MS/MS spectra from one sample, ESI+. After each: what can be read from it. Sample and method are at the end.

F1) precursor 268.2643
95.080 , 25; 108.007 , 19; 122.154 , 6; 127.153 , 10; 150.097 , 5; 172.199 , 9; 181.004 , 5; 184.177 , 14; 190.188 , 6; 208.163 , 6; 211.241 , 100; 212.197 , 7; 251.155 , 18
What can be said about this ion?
Best ion formula, uncertain: C17H34NO+. A better scan would help confirm this. RT 7.5 min.

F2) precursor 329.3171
268.264 , 100 "C17H34NO+ loss of C2H7NO"; 329.320 , 18 "C19H41N2O2+ (precursor)"
What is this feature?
Ion formula C19H41N2O2+; adduct and structure open. A better scan would help confirm this. (p = 0.96). RT 7.5 min.
Chance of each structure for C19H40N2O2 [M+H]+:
25% N,N-dimethyl-3-(tetradecanoylamino)propan-1-amine oxide, CCCCCCCCCCCCCC(=O)NCCC[N+](C)(C)[O-]
75% something else

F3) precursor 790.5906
97.102 , 4; 111.118 , 5 "C8H15+"; 117.091 , 15 "C6H13O2+"; 131.071 , 7 "C6H11O3+"; 133.086 , 100 "C6H13O3+"; 135.103 , 4; 175.098 , 4; 177.113 , 24 "C8H17O4+"; 221.140 , 4; 268.252 , 5; 554.408 , 3; 729.850 , 3; 753.287 , 3
Identity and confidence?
Ion C39H84NO14+, likely [M+NH4]+ of C39H80O14; structure open. Class: Organooxygen compounds. (p = 0.80). RT 7.5 min.
Chance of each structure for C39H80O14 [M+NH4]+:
29% CCCCCCCCCCCCCOCCOCCOCCOCCOCCOCCOCCOCCOCCOCCOCCOCCOCCO
11% CC(C)CCCCCCCCCCOCCOCCOCCOCCOCCOCCOCCOCCOCCOCCOCCOCCOCCO
60% something else

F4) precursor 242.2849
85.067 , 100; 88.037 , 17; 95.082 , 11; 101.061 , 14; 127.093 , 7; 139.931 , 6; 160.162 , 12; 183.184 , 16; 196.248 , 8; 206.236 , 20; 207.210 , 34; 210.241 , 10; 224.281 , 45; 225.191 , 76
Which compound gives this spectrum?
Ion formula C16H36N+; adduct and structure open. Much of the strong signal is not assigned to this ion. RT 7.6 min.

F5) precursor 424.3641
97.101 , 5 "C7H13+"; 111.118 , 3; 133.086 , 100; 151.097 , 10 "C6H15O4+"; 169.196 , 4 "C12H25+"; 177.113 , 21; 195.123 , 8 "C8H19O5+"; 239.150 , 36 "C10H23O6+"; 257.249 , 6; 407.339 , 16 "C22H47O6+ loss of NH3"
Best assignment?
Likely Laureth-5, CCCCCCCCCCCCOCCOCCOCCOCCOCCO or a close isomer (C22H46O6, [M+NH4]+). Class: Organooxygen compounds. (p = 0.77). RT 7.7 min.
Chance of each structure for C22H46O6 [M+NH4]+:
77% Laureth-5, CCCCCCCCCCCCOCCOCCOCCOCCOCCO
23% something else

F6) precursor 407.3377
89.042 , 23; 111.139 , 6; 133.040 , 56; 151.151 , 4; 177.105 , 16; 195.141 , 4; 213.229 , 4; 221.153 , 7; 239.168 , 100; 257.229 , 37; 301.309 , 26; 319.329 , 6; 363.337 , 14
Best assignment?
Ion formula C22H47O6+; adduct and structure open. A better scan would help confirm this. Much of the strong signal is not assigned to this ion. RT 7.7 min.

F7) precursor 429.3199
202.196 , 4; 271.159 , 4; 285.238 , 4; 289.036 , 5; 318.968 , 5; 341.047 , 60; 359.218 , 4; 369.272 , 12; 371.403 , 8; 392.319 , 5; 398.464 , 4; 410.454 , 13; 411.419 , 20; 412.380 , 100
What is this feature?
Ion formula C22H46NaO6+; adduct and structure open. Another ion of the same compound would help confirm this. Much of the strong signal is not assigned to this ion. RT 7.7 min.

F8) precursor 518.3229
104.107 , 54 "C5H14NO+"; 146.982 , 7 "C2H5NaO4P+"; 313.275 , 4 "C19H37O3+"; 459.250 , 100 "C21H41NaO7P+ loss of C3H9N"; 518.322 , 10 "C24H50NNaO7P+ (precursor)"
Which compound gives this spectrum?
Probably LPC 16:0, C24H50NO7P, as [M+Na]+. (p = 0.73). RT 7.7 min.

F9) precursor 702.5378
101.060 , 29 "C5H9O2+"; 111.044 , 100 "C6H7O2+"; 129.055 , 96 "C6H9O3+"; 141.092 , 18 "C8H13O2+"; 147.066 , 21 "C6H11O4+"; 211.134 , 91 "C12H19O3+"; 212.137 , 18; 229.144 , 86 "C12H21O4+"; 230.148 , 16; 329.233 , 15 "C18H33O5+"; 339.181 , 20 "C18H27O6+"; 439.270 , 27; 457.281 , 36; 458.284 , 16
Which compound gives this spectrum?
Ion C35H76NO12+, likely [M+NH4]+ of C35H72O12; structure open. A better scan would help confirm this. (p = 0.87). RT 7.7 min.
Chance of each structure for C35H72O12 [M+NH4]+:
21% CCCCCCCCCCCCCOCCOCCOCCOCCOCCOCCOCCOCCOCCOCCOCCO
9% CC(C)CCCCCCCCCCOCCOCCOCCOCCOCCOCCOCCOCCOCCOCCOCCO
70% something else

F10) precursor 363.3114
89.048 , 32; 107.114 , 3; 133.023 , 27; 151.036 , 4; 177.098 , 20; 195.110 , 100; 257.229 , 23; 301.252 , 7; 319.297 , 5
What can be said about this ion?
Ion formula C20H43O5+; adduct and structure open. A better scan would help confirm this. Much of the strong signal is not assigned to this ion. RT 7.8 min.

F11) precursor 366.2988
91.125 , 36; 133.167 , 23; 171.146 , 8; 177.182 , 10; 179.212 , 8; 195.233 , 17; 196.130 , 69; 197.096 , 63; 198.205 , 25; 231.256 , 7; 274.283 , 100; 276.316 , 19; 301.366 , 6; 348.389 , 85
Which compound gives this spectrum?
Ion formula C20H41NNaO3+; adduct and structure open. Another ion of the same compound would help confirm this. RT 7.9 min.

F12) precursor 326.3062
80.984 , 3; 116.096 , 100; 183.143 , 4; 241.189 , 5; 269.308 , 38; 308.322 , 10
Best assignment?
Ion formula C20H40NO2+; adduct and structure open. Much of the strong signal is not assigned to this ion. RT 7.9 min.

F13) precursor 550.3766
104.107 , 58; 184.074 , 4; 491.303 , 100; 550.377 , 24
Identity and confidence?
Losses from the precursor: C3H9N to 491.303. Fragments with one fitting formula: 104.107 C5H14NO+. RT 8.0 min.

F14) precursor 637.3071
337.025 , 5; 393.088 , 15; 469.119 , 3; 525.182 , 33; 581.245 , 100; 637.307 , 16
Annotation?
Ranked ion formulas (unconfirmed): C29H49O15+ 0.72. Top candidate: [M+H]+ of C29H48O15. Assuming C29H49O15+: peaks explained: 581.245 C25H41O15+, 525.182 C21H33O15+, 393.088 C11H21O15+, 337.025 C7H13O15+. Losses from the precursor: C4H8 to 581.245. RT 8.0 min.

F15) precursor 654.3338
133.086 , 9; 184.074 , 13 "C5H15NO4P+"; 186.079 , 4; 293.148 , 5; 328.734 , 4; 367.797 , 5; 374.037 , 4; 393.088 , 9 "C15H23O8P2+"; 437.271 , 5 "C28H37O4+"; 508.745 , 4; 509.865 , 5; 525.184 , 21; 581.245 , 100 "C29H43O8P2+ loss of C4H11N"; 637.310 , 36
Which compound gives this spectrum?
Best ion formula, uncertain: C33H54NO8P2+. (p = 0.58). RT 8.1 min.
Chance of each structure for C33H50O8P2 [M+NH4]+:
33% CC(C)(C)c1ccc(OP2(=O)OCC3(CO2)COP(=O)(Oc2ccc(C(C)(C)C)cc2C(C)(C)C)OC3)c(C(C)(C)C)c1
67% something else

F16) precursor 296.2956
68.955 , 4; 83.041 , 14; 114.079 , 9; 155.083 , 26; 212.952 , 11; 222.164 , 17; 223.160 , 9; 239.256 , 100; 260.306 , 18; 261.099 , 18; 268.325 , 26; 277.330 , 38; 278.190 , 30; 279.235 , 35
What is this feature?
Best ion formula, uncertain: C19H38NO+. A better scan would help confirm this. Much of the strong signal is not assigned to this ion. RT 8.1 min.

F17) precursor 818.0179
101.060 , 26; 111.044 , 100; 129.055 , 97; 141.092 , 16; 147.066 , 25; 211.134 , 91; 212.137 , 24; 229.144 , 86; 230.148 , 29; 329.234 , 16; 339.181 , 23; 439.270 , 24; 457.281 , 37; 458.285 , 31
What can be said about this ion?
Fragments with one fitting formula: 147.066 C6H11O4+, 141.092 C8H13O2+, 129.055 C6H9O3+, 111.044 C6H7O2+, 101.060 C5H9O2+. RT 8.1 min.

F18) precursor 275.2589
107.071 , 100 "C4H11O3+"; 200.024 , 11; 202.762 , 10; 205.841 , 9; 243.805 , 9; 264.090 , 10
What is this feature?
Best ion formula, uncertain: C16H35O3+. (p = 0.51). RT 8.2 min.
Chance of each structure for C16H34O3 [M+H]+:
17% 2-(2-dodecoxyethoxy)ethanol, CCCCCCCCCCCCOCCOCCO
83% something else

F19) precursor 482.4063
97.101 , 5 "C7H13+"; 99.117 , 4; 104.107 , 6; 111.117 , 3; 113.133 , 3; 117.091 , 4 "C6H13O2+"; 133.086 , 100; 177.113 , 28; 195.123 , 6 "C8H19O5+"; 239.150 , 5 "C10H23O6+"; 271.264 , 6; 283.176 , 18 "C12H27O7+"; 465.380 , 6 "C25H53O7+ loss of NH3"
What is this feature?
Ion C25H56NO7+, likely [M+NH4]+ of C25H52O7; structure open. (p = 0.86). RT 8.3 min.
Chance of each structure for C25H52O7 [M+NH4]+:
20% CCCCCCCCCCCCCOCCOCCOCCOCCOCCOCCO
8% CCCCCCCCCCCC(C)OCCOCCOCCOCCOCCOCCO (in silico)
72% something else

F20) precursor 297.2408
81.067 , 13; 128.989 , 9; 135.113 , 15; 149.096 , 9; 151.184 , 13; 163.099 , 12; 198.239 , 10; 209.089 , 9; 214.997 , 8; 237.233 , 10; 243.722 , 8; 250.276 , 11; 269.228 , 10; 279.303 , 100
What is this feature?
Best ion formula, uncertain: C16H34NaO3+. Another ion of the same compound would help confirm this. Much of the strong signal is not assigned to this ion. RT 8.3 min.

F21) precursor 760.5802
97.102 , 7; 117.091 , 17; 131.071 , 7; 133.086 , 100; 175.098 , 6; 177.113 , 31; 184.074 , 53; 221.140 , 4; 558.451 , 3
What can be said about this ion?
Fragments with one fitting formula: 133.086 C6H13O3+, 131.071 C6H11O3+, 117.091 C6H13O2+, 97.102 C7H13+. RT 8.3 min.

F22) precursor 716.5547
97.101 , 7 "C7H13+"; 111.117 , 4 "C8H15+"; 117.091 , 11 "C6H13O2+"; 131.071 , 6 "C6H11O3+"; 133.086 , 100 "C6H13O3+"; 177.113 , 28 "C8H17O4+"; 197.228 , 3; 221.140 , 4; 285.281 , 4 "C18H37O2+"
Best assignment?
[M+NH4]+ of C36H74O12; a weak lead is CCCCCCCCCCCCCCOCCOCCOCCOCCOCCOCCOCCOCCOCCOCCOCCO or something close to it. Class: Organooxygen compounds. (p = 0.52). RT 8.4 min.
Chance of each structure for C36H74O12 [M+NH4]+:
52% CCCCCCCCCCCCCCOCCOCCOCCOCCOCCOCCOCCOCCOCCOCCOCCO
48% something else

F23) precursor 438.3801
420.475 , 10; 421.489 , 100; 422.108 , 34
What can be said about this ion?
Ion formula C23H52NO6+; adduct and structure open. A better scan would help confirm this. Much of the strong signal is not assigned to this ion. RT 8.4 min.

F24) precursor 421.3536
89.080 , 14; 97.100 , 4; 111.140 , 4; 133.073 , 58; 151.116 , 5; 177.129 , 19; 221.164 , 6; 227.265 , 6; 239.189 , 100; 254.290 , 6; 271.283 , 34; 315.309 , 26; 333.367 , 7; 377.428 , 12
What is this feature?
Ion formula C23H49O6+; adduct and structure open. A better scan would help confirm this. Much of the strong signal is not assigned to this ion. RT 8.5 min.

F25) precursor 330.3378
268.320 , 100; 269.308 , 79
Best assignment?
Best ion formula, uncertain: C20H44NO2+. RT 8.7 min.

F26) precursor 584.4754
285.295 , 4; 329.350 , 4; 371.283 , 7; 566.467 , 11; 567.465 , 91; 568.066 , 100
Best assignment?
Ion formula C30H66NO9+; adduct and structure open. A better scan would help confirm this. RT 8.8 min.

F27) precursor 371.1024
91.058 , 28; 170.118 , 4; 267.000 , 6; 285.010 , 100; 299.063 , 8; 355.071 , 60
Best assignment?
Likely siloxane background ion. A better scan would help confirm this. (p = 0.93). RT 8.8 min.

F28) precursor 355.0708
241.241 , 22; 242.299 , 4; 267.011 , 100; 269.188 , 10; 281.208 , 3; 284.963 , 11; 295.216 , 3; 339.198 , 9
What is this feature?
Likely siloxane background ion. A better scan would help confirm this. (p = 0.93). RT 8.9 min.

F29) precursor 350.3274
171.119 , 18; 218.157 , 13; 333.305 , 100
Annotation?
Best ion formula, uncertain: C19H44NO4+. Another ion of the same compound would help confirm this. RT 8.9 min.

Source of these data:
Organism or sample type: Homo sapiens
Acquired on: LTQ Orbitrap Velos
Study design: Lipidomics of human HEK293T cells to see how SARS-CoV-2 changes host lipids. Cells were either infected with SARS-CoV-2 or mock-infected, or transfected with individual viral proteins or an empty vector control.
Run details: treatment: GFP plasmid; time: 48 h; material: cells; strain: HEK293T
Dataset: A global lipid map reveals host dependency factors conserved across SARS-CoV-2 variants
Tags: SARS-CoV-2, coronavirus, COVID-19, lipidomics, triacylglycerol, lipid droplets
Repository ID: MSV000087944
